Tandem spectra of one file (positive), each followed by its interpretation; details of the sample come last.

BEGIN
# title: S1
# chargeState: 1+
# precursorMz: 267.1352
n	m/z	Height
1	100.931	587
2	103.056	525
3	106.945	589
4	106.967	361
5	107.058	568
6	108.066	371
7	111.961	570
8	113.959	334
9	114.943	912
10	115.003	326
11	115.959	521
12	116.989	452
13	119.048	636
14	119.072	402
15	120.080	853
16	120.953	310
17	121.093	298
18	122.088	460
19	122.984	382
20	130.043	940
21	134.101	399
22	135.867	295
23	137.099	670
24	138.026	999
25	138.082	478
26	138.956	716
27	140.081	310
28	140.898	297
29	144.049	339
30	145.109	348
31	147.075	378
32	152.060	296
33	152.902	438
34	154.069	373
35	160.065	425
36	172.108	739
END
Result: Small ions: 145.109 C5H13N4O+, 115.003 C4H3O4+, 108.066 C3H10NO3+. Elutes at 2.7 min.

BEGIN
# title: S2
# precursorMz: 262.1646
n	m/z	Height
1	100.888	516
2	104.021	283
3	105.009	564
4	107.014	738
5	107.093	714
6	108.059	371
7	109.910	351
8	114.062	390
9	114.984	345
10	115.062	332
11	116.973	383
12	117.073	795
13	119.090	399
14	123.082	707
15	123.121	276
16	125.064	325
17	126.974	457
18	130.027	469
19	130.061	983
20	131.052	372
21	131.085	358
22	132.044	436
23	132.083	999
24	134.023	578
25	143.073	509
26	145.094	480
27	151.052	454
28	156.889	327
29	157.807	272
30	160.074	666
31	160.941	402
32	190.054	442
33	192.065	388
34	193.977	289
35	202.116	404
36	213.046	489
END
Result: Unassigned. Elutes at 2.7 min.

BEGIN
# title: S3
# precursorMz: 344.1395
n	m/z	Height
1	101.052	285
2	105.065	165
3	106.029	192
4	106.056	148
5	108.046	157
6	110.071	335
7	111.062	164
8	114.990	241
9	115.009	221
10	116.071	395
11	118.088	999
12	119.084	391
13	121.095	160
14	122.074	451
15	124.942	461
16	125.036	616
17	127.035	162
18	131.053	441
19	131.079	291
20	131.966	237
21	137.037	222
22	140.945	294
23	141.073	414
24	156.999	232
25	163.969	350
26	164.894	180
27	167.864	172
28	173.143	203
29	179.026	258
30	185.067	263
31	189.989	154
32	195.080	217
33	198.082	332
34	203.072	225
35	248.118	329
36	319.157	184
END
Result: Precursor loses C6H10O4 to 198.082. Small ions: 116.071 C5H10NO2+. Elutes at 2.7 min.

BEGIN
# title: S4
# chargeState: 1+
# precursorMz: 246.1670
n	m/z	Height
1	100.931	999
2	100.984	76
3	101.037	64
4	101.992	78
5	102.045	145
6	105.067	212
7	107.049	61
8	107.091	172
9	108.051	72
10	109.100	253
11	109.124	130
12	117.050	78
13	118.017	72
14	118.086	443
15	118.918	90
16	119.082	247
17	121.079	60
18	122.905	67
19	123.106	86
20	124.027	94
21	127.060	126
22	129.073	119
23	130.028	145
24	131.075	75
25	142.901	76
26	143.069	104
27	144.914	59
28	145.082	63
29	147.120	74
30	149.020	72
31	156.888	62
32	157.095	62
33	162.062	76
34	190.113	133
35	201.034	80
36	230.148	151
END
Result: Unknown. Elutes at 2.7 min.

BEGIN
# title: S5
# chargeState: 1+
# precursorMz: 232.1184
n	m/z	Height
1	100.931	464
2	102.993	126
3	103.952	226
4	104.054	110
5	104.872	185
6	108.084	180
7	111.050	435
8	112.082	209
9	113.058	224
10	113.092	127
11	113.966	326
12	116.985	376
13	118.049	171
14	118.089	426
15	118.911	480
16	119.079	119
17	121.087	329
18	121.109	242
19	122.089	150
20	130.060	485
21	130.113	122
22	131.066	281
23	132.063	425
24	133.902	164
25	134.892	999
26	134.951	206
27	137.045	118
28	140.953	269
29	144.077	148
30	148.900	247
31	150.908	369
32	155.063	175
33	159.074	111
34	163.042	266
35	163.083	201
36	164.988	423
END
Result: No annotation. Elutes at 2.8 min.

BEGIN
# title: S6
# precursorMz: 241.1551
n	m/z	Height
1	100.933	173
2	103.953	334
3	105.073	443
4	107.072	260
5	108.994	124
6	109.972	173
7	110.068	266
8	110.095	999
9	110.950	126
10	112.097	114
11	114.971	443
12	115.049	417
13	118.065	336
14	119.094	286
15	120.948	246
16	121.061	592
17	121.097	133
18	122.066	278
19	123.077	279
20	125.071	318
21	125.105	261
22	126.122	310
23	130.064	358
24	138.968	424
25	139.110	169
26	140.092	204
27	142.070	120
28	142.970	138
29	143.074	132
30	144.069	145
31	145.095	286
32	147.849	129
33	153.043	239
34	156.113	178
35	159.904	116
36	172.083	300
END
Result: Ion formula probably C12H21N2O3+. This scan alone may not settle the call. Much of the strong signal is not assigned to this ion. Elutes at 2.9 min.

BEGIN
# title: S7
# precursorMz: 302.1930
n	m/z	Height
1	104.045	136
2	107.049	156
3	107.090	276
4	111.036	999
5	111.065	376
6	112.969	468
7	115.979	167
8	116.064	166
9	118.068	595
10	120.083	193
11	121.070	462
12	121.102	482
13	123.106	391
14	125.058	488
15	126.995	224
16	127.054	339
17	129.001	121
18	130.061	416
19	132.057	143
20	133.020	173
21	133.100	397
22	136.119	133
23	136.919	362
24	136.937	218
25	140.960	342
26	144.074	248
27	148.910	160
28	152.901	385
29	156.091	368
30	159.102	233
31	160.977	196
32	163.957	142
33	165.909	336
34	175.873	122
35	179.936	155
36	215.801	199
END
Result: Small ions: 127.054 C10H7+. Elutes at 2.9 min.

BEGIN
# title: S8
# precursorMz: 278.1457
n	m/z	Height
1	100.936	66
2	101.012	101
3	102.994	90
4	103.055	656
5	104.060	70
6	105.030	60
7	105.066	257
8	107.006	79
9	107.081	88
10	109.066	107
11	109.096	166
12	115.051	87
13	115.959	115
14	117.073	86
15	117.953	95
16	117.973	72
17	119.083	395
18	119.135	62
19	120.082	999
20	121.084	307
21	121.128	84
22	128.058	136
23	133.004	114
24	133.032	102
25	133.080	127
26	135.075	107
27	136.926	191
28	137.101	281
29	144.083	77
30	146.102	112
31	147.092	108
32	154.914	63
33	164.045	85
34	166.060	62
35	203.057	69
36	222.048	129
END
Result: Small ions: 105.066 C3H9N2O2+. Elutes at 2.9 min.

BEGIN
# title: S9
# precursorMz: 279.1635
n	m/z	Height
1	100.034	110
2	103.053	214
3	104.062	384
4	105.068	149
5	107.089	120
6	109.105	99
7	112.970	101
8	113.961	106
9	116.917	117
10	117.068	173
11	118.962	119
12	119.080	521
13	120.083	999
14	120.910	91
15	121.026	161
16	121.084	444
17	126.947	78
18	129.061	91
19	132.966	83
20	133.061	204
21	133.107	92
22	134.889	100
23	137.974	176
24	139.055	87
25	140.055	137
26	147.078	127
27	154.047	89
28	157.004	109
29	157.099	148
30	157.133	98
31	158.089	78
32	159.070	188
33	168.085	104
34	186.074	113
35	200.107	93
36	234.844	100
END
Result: No confident match or formula. Elutes at 3.0 min.

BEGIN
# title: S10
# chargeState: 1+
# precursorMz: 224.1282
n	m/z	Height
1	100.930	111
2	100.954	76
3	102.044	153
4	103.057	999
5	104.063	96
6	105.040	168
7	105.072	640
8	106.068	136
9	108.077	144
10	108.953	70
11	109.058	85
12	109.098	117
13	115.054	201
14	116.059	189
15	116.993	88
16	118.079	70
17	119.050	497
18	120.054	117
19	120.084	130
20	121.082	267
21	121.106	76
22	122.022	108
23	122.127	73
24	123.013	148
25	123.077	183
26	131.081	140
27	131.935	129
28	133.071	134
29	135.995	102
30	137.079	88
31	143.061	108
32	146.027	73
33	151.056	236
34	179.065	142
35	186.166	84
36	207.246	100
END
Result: Ion formula probably C12H18NO3+. Much of the strong signal is not assigned to this ion. Elutes at 3.0 min.

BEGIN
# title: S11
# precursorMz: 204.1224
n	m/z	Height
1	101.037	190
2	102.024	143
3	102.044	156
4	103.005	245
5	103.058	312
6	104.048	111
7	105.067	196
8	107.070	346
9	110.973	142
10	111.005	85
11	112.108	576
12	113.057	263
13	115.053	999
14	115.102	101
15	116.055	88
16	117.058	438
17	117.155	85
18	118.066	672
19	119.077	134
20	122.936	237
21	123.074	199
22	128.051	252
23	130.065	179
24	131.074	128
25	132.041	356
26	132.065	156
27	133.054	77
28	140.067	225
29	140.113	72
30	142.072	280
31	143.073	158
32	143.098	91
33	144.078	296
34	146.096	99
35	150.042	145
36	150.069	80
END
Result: Small ions: 132.065 C5H10NO3+, 107.070 C4H11O3+. Elutes at 3.1 min.

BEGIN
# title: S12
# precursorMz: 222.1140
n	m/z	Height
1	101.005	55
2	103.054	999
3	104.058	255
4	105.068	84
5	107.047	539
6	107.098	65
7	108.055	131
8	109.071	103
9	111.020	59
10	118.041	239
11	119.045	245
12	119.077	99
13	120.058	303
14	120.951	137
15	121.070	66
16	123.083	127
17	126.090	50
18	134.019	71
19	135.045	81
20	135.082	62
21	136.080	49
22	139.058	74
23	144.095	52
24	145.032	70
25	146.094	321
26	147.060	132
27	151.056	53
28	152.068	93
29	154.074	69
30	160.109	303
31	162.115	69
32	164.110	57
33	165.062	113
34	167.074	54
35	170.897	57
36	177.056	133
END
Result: Precursor loses C2H7N to 177.056. Small ions: 103.054 C8H7+. Elutes at 3.1 min.

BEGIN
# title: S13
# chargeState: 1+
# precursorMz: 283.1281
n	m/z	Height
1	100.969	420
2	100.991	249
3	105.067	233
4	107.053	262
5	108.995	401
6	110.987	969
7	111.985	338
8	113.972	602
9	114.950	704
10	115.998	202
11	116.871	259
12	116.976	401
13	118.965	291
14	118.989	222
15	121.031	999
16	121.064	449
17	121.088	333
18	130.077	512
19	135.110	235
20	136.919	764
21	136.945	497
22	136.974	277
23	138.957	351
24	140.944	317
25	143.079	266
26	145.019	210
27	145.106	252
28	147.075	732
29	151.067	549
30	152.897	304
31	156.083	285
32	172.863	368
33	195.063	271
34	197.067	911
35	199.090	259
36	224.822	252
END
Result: No confident match or formula. Elutes at 3.1 min.

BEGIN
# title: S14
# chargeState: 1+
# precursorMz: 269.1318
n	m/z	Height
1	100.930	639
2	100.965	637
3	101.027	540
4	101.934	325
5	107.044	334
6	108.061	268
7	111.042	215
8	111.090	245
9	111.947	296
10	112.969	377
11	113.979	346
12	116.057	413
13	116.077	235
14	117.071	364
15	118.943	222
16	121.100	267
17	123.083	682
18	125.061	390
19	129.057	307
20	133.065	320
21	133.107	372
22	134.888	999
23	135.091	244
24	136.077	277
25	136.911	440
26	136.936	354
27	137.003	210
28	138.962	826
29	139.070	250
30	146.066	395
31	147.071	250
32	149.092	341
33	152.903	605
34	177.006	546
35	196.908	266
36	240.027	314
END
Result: No annotation. Elutes at 3.1 min.

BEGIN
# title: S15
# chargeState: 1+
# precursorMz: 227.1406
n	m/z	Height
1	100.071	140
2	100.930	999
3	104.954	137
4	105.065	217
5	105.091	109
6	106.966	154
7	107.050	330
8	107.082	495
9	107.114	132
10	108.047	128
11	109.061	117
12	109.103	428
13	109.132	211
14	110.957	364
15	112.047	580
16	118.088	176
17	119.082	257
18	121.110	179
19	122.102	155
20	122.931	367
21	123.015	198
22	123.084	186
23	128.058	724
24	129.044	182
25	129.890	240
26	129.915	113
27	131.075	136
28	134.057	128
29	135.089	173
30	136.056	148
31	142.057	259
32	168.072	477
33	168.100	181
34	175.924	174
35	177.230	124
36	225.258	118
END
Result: Small ions: 107.082 C3H11N2O2+, 107.050 C7H7O+, 105.091 C5H13O2+. Elutes at 3.2 min.

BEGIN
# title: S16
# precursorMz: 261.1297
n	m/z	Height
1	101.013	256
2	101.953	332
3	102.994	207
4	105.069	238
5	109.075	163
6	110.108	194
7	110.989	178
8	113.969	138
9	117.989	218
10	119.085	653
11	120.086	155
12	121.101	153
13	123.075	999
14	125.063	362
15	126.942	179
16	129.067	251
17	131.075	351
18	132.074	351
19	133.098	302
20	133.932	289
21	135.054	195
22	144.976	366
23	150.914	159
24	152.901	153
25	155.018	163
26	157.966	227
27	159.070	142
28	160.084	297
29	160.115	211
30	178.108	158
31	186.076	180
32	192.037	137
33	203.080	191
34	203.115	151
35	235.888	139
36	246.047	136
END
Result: Small ions: 121.101 C9H13+. Elutes at 3.2 min.

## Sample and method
Listed for the study as a whole: rat, mouse
MS platform: 6530 QTOF/MS
Preparation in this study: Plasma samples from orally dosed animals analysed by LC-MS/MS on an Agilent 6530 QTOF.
This injection: material: plasma; time: 2 h
Dataset: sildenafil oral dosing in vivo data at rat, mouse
